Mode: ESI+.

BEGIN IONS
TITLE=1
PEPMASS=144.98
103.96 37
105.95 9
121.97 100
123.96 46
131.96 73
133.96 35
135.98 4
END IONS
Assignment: Likely inorganic or metal-containing ion. Confidence 0.80. Observed at 15.0 min.

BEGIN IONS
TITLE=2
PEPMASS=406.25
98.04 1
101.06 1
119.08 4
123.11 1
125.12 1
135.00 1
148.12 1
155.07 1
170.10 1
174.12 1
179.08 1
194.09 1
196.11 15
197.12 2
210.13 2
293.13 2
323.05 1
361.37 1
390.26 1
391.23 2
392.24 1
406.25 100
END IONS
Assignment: [M+H]+ of C30H31N; a weak lead is diAMS, CC(C)(c1ccccc1)c1ccc(Nc2ccc(C(C)(C)c3ccccc3)cc2)cc1 or something close to it. Confidence 0.57. Observed at 15.2 min.
Chance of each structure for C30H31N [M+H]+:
diAMS, CC(C)(c1ccccc1)c1ccc(Nc2ccc(C(C)(C)c3ccccc3)cc2)cc1 (0.43)
not listed (0.57)

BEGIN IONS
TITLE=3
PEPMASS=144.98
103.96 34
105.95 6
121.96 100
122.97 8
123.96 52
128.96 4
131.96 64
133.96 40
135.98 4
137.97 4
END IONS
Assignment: Likely inorganic or metal-containing ion. A better scan would help confirm this. Confidence 0.58. Observed at 16.0 min.

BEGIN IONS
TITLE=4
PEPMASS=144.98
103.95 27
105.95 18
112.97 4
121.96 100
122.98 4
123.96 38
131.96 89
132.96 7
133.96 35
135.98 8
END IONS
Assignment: Likely inorganic or metal-containing ion. Confidence 0.80. Observed at 16.2 min.

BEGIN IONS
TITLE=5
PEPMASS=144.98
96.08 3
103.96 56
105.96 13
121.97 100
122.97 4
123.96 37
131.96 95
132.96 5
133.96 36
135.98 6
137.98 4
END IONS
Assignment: Likely inorganic or metal-containing ion. Confidence 0.80. Observed at 16.0 min.

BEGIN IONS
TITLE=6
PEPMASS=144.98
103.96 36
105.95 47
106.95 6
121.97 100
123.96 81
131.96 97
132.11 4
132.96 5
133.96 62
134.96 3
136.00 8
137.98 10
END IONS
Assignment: Likely inorganic or metal-containing ion. Confidence 0.80. Observed at 16.2 min.

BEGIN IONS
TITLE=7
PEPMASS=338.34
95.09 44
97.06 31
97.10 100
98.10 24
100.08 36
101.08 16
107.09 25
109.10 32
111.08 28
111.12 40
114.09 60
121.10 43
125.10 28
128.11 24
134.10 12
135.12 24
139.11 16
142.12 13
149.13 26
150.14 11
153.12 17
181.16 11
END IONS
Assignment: C22H44NO+; most likely C22H43NO as [M+H]+. No structure assigned. Class: Fatty Acyls. Confidence 0.96. Observed at 15.3 min.

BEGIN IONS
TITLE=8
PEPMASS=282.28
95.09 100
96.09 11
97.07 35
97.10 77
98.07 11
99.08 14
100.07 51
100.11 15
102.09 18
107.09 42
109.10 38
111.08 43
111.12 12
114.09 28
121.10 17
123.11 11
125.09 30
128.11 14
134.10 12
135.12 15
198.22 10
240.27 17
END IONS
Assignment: C18H36NO+; most likely C18H35NO as [M+H]+. No structure assigned. Confidence 0.72. Observed at 15.5 min.

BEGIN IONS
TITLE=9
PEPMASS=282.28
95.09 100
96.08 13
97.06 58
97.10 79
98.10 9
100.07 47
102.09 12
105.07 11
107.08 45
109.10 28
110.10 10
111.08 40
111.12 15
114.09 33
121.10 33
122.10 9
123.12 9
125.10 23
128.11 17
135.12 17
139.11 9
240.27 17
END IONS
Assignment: C18H36NO+; most likely C18H35NO as [M+H]+. No structure assigned. Confidence 0.73. Observed at 15.5 min.

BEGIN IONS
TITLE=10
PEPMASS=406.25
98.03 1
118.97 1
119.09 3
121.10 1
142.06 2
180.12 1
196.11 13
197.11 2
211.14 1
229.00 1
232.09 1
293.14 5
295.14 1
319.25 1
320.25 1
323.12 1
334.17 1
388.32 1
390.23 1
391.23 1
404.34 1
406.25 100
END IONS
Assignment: Ion formula probably C30H32N+. Observed at 15.5 min.

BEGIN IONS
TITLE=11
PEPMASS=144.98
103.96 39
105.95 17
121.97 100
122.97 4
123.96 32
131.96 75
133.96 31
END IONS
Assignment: Likely inorganic or metal-containing ion. Confidence 0.80. Observed at 15.8 min.

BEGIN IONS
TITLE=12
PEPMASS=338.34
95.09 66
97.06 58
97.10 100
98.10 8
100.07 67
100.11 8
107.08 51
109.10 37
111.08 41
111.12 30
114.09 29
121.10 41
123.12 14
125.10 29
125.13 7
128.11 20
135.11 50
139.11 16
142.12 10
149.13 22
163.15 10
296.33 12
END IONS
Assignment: Tentatively the lipid FA 22:1 amide (C22H43NO, [M+H]+). Confidence 0.61. Observed at 15.3 min.

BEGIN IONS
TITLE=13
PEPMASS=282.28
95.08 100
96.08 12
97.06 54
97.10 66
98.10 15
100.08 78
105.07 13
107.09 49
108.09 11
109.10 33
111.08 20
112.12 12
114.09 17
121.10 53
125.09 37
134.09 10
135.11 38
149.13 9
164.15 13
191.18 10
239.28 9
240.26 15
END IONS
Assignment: Ion formula probably C18H36NO+. A better scan would help confirm this. Confidence 0.85. Observed at 16.0 min.

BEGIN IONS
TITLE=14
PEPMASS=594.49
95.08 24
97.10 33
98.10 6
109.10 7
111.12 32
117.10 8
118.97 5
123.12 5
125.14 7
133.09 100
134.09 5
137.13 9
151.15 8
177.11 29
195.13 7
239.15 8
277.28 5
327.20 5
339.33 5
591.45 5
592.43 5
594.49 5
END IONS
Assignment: [M+NH4]+ of C32H64O8; a weak lead is CCCCCCCCC=CCCCCCCCCOCCOCCOCCOCCOCCOCCOCCO or something close to it. Confidence 0.55. Observed at 15.1 min.
Chance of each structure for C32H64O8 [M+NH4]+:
CCCCCCCCC=CCCCCCCCCOCCOCCOCCOCCOCCOCCOCCO (0.55)
not listed (0.45)

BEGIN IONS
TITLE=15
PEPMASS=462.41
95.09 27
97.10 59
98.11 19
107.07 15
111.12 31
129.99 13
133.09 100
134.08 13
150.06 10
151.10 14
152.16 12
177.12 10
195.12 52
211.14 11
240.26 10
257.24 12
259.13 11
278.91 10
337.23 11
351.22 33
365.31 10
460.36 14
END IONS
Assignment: Ion formula probably C26H56NO5+. Observed at 15.1 min.

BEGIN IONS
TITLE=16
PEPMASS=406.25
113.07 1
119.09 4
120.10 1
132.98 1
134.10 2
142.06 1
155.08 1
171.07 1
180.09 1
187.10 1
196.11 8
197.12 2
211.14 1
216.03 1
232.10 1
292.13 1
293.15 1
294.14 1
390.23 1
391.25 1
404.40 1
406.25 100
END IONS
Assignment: [M+H]+ of C30H31N, probably diAMS, CC(C)(c1ccccc1)c1ccc(Nc2ccc(C(C)(C)c3ccccc3)cc2)cc1. Confidence 0.83. Observed at 15.1 min.
Chance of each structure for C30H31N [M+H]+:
diAMS, CC(C)(c1ccccc1)c1ccc(Nc2ccc(C(C)(C)c3ccccc3)cc2)cc1 (0.83)
not listed (0.17)

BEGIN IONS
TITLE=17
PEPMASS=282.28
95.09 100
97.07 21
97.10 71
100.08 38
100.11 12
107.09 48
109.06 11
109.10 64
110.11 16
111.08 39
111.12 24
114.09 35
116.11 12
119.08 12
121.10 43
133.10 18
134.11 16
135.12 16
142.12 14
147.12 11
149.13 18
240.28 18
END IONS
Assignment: C18H36NO+; most likely C18H35NO as [M+H]+. No structure assigned. Confidence 0.71. Observed at 16.3 min.

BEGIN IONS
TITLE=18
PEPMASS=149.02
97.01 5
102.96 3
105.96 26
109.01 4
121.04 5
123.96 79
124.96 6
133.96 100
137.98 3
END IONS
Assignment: Likely inorganic or metal-containing ion. A better scan would help confirm this. Confidence 0.77. Observed at 15.2 min.

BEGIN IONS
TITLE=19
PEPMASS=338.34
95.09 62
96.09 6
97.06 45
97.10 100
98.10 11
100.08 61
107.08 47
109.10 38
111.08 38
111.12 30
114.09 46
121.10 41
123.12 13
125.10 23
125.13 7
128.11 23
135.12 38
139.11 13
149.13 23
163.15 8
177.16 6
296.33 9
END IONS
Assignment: Tentatively the lipid FA 22:1 amide (C22H43NO, [M+H]+). Confidence 0.62. Observed at 15.3 min.

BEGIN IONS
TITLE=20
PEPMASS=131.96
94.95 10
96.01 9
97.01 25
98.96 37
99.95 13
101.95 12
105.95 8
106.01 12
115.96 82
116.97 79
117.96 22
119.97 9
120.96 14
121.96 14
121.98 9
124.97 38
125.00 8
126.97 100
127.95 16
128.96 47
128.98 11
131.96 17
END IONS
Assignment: Likely inorganic or metal-containing ion. Confidence 0.80. Observed at 15.0 min.

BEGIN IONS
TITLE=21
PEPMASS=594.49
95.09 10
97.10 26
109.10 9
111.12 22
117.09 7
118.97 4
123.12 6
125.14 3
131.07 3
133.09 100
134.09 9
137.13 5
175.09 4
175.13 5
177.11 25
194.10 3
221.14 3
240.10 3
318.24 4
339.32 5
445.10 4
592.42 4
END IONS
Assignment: [M+NH4]+ of C32H64O8; a weak lead is CCCCCCCCC=CCCCCCCCCOCCOCCOCCOCCOCCOCCOCCO or something close to it. Confidence 0.54. Observed at 15.0 min.
Chance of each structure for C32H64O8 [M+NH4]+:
CCCCCCCCC=CCCCCCCCCOCCOCCOCCOCCOCCOCCOCCO (0.54)
not listed (0.46)

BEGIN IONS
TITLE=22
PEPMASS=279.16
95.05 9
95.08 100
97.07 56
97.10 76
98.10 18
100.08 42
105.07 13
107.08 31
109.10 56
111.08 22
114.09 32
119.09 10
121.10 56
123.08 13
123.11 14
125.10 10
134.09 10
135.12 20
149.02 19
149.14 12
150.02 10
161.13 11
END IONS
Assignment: C16H23O4+; most likely C16H22O4 as [M+H]+. No structure assigned. Confidence 0.87. Observed at 15.2 min.

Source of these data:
MS platform: compact
Run type: blank
Method: LC-MS/MS, Bruker compact
Project: 20200304 WT laeA P.solitum extracts
Tags: fungi, laeA
